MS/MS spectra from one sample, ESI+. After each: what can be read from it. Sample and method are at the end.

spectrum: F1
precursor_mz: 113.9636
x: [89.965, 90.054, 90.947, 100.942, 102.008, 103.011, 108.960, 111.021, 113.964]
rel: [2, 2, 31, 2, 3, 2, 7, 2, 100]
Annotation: Reads as inorganic or metal-containing ion. Elutes at 13.6 min.

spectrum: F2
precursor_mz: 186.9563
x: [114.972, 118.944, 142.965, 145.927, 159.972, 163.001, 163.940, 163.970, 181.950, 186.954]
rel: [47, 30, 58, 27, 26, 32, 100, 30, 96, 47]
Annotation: Reads as inorganic or metal-containing ion. A better scan would help confirm this. Elutes at 13.6 min.

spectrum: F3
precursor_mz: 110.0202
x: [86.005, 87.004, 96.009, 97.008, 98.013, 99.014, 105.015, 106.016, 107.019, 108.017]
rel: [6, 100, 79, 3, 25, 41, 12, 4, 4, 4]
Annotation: Probably not a sample metabolite as such: magnesium adduct ion, MgC2H7O2Na+. A better scan would help confirm this. Elutes at 13.7 min.

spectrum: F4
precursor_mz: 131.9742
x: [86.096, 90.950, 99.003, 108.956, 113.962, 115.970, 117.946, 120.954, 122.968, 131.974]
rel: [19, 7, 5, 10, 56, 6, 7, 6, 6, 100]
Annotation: Reads as inorganic or metal-containing ion. Elutes at 13.7 min.

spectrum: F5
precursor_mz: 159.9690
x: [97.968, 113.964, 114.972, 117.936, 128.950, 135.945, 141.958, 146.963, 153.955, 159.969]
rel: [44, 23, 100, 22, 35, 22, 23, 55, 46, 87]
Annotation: Reads as inorganic or metal-containing ion. Elutes at 13.7 min.

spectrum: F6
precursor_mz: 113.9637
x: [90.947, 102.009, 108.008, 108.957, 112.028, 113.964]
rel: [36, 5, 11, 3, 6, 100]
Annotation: Reads as inorganic or metal-containing ion. A better scan would help confirm this. Elutes at 13.6 min.

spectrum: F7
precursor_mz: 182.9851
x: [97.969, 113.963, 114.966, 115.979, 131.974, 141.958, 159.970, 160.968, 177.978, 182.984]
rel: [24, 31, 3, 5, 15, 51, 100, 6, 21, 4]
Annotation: Reads as inorganic or metal-containing ion. Elutes at 13.7 min.

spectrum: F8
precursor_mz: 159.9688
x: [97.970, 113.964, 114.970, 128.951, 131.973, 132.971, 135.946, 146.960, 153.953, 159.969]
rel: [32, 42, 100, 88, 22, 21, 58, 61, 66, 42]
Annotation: Reads as inorganic or metal-containing ion. Elutes at 13.6 min.

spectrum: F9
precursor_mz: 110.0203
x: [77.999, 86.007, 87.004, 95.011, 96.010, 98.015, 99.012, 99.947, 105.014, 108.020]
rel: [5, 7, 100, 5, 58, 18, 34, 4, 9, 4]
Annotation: Probably not a sample metabolite as such: magnesium adduct ion, MgC2H7O2Na+. A better scan would help confirm this. Elutes at 13.6 min.

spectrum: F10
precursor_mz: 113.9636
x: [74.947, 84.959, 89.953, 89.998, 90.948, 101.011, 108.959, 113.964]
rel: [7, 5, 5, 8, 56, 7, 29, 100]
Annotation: Reads as inorganic or metal-containing ion. Elutes at 13.5 min.

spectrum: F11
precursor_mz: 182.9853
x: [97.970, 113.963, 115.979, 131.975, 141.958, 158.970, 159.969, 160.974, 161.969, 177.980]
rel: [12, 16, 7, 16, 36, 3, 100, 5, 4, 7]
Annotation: Reads as inorganic or metal-containing ion. Elutes at 13.6 min.

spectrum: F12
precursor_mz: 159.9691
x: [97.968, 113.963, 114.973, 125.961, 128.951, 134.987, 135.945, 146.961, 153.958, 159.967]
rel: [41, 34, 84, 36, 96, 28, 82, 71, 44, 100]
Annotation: Reads as inorganic or metal-containing ion. Elutes at 13.6 min.

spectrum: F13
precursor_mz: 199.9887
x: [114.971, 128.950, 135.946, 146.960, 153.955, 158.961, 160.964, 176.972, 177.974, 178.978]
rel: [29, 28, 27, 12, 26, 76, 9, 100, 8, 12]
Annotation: Reads as inorganic or metal-containing ion. Elutes at 13.6 min.

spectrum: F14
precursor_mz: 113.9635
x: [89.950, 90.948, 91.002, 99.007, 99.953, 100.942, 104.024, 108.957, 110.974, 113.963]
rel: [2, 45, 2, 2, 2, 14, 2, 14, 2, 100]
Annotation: Reads as inorganic or metal-containing ion. Elutes at 13.7 min.

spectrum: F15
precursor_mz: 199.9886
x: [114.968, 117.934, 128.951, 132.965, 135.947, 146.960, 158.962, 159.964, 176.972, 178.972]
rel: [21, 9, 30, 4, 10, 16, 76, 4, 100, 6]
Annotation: Reads as inorganic or metal-containing ion. Elutes at 13.6 min.

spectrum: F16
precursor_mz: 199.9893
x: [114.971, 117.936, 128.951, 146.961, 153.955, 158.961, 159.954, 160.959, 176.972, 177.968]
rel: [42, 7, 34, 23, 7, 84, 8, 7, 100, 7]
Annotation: Reads as inorganic or metal-containing ion. Elutes at 13.6 min.

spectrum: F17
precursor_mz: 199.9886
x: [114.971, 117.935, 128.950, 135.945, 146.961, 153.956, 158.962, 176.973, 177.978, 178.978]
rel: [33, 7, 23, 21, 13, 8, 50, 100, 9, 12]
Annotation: Reads as inorganic or metal-containing ion. Elutes at 13.6 min.

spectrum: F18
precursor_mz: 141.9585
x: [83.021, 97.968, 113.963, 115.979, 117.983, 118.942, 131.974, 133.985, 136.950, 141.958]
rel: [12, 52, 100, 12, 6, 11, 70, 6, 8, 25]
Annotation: Reads as inorganic or metal-containing ion. Elutes at 13.7 min.

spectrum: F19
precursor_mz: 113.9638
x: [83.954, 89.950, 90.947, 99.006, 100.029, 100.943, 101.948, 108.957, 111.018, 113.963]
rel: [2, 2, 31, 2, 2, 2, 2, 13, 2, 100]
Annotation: Reads as inorganic or metal-containing ion. Elutes at 13.7 min.

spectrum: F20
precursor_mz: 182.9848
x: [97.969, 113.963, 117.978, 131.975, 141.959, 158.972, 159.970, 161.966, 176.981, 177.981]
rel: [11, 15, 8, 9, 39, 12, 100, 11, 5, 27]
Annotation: Reads as inorganic or metal-containing ion. Elutes at 13.5 min.

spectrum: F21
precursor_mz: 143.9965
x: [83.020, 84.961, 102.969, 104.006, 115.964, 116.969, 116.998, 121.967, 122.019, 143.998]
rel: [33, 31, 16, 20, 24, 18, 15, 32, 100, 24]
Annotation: Reads as inorganic or metal-containing ion. A better scan would help confirm this. Elutes at 13.6 min.

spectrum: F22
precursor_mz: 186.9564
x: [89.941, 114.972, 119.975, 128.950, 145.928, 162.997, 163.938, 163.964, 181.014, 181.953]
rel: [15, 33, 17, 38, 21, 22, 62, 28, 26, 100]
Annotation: Reads as inorganic or metal-containing ion. A better scan would help confirm this. Elutes at 13.5 min.

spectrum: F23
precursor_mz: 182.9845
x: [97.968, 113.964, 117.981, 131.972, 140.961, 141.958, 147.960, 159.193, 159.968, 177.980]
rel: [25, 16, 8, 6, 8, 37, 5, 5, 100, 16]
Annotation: Reads as inorganic or metal-containing ion. Elutes at 13.5 min.

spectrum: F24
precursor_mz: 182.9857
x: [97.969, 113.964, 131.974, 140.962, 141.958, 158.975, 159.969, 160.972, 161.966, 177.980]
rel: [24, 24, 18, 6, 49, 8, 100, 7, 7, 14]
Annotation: Reads as inorganic or metal-containing ion. Elutes at 13.6 min.

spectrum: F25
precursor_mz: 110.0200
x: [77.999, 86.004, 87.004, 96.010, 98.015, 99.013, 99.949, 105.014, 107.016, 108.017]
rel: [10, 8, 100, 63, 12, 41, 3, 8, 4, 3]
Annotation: Probably not a sample metabolite as such: magnesium adduct ion, MgC2H7O2Na+. A better scan would help confirm this. Elutes at 13.7 min.

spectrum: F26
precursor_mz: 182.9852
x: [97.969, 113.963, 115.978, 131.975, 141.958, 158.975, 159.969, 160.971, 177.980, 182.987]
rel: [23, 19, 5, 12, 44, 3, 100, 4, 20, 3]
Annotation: Reads as inorganic or metal-containing ion. Elutes at 13.7 min.

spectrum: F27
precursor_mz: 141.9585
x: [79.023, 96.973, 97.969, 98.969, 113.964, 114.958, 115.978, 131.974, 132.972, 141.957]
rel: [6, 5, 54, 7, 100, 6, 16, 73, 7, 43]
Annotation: Reads as inorganic or metal-containing ion. Elutes at 13.7 min.

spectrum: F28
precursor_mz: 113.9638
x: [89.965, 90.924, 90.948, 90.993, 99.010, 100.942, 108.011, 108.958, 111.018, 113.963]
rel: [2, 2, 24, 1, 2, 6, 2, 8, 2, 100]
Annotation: Reads as inorganic or metal-containing ion. Elutes at 13.6 min.

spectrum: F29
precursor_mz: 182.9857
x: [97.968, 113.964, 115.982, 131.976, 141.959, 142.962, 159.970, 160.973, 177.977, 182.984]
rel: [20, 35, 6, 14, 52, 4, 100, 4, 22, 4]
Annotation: Reads as inorganic or metal-containing ion. Elutes at 13.6 min.

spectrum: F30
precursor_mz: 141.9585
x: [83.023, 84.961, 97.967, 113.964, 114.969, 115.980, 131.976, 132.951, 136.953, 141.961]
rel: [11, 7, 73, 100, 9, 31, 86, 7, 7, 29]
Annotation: Reads as inorganic or metal-containing ion. Elutes at 13.7 min.

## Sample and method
Sample origin: Mus musculus
Instrument: maXis
Run details: material: urine; treatment: poly I:C, Streptococcus
Data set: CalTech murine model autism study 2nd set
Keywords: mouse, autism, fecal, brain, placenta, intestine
